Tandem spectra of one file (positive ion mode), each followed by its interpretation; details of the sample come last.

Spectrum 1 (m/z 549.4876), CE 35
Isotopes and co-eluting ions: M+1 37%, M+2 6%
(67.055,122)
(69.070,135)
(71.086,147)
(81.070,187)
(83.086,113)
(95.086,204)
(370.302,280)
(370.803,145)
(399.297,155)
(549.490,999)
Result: Fragments: 95.086 C7H11+, 81.070 C6H9+, 71.086 C5H11+, 69.070 C5H9+. Tentative composition C35H65O4+. (p = 0.77). Retention time: 11.1 min.

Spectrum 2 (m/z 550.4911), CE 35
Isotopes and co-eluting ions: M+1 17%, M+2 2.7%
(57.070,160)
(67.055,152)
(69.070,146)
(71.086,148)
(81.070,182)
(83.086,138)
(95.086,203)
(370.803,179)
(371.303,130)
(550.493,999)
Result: Tentative composition C35H65O4+. Retention time: 11.1 min.

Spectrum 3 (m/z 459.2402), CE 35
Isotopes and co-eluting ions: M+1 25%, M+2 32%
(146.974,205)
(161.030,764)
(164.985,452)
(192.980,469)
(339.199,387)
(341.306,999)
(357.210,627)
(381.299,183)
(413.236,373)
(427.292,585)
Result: Neutral losses: CH2O2 to 413.236. No formula scored well. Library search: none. Retention time: 11.1 min.

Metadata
Sample origin: Vibrio cholerae
Mass spectrometer: Thermo Fusion Orbitrap
Material: bacterial cells
Method: rp pos
Strain: N16961 background
Sample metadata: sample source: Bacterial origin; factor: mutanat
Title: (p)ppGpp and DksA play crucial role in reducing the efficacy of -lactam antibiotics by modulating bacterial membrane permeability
